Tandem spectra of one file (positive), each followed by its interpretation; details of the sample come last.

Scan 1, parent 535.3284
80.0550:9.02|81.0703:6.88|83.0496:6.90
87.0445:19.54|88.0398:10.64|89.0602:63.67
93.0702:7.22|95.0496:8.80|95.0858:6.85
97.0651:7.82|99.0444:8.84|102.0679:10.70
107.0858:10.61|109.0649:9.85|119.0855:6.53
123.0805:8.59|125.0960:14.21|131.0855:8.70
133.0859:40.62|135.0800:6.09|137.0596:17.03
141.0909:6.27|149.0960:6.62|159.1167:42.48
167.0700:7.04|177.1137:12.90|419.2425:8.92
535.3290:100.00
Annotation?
Low-mass fragments fit 159.1167 C12H15+, 149.0960 C10H13O+, 141.0909 C8H13O2+, 131.0855 C10H11+, 125.0960 C8H13O+, 123.0805 C8H11O+, 119.0855 C9H11+, 109.0649 C7H9O+, 107.0858 C8H11+, 99.0444 C5H7O2+, 97.0651 C6H9O+, 95.0858 C7H11+, 95.0496 C6H7O+, 93.0702 C7H9+, 89.0602 C4H9O2+, 88.0398 C3H6NO2+, 87.0445 C4H7O2+, 83.0496 C5H7O+, 81.0703 C6H9+. Formula: undetermined. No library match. Retention time: 232 s.

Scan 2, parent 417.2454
81.0703:1.07 (C6H9+)|89.0601:1.68 (C4H9O2+)|95.0858:1.30 (C7H11+)
99.0443:1.69 (C5H7O2+)|107.0493:1.42 (C7H7O+)|107.0857:1.08 (C8H11+)
123.0805:1.19 (C8H11O+)|125.0961:1.95 (C8H13O+)|145.0645:1.17 (C10H9O+)
159.1166:1.74 (C12H15+)|163.0753:1.23 (C10H11O2+)|167.0700:21.90 (C9H11O3+)
168.0734:2.47|173.0595:4.26 (C11H9O2+)|181.0492:11.59 (C9H9O4+)
182.0529:1.41|189.1141:1.13|191.0699:5.34 (C11H11O3+)
205.0885:1.35|213.1145:1.14|227.1269:1.07 (C12H19O4+)
233.0803:2.13|235.0955:1.37|313.1981:4.12 (C15H30NaO5+)
371.2397:13.23 (C18H36NaO6+)|372.2431:3.50|387.1432:2.33
417.2449:100.00 (C19H38NaO8+ (precursor))
Which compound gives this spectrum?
C19H38NaO8+; most likely C19H38O8 as [M+Na]+. No structure assigned. Another ion of the same compound would help confirm this. Retention time: 233 s.

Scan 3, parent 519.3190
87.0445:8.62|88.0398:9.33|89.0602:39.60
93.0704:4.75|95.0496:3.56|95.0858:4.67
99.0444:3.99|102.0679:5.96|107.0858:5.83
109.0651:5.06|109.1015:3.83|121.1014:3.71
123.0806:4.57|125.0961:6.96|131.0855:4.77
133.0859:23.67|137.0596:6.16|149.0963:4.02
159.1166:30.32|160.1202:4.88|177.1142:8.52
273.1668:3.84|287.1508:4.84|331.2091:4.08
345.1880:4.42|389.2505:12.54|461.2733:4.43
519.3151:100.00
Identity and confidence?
Low-mass fragments fit 159.1166 C12H15+, 149.0963 C10H13O+, 131.0855 C10H11+, 125.0961 C8H13O+, 123.0806 C8H11O+, 121.1014 C9H13+, 109.1015 C8H13+, 109.0651 C7H9O+, 107.0858 C8H11+, 99.0444 C5H7O2+, 95.0858 C7H11+, 95.0496 C6H7O+, 93.0704 C7H9+, 89.0602 C4H9O2+, 88.0398 C3H6NO2+, 87.0445 C4H7O2+. Formula: undetermined. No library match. Retention time: 233 s.

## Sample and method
Source given for the study: drinking fountain
Acquired on: Q Exactive
Preparation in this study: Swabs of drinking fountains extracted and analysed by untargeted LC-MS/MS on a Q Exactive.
Setting: public drinking fountain
Material: drinking fountain swab
Data set: Wide MS Course Human Habitat Group 5
Keywords: Metabolomics, Meta-metabolimcs
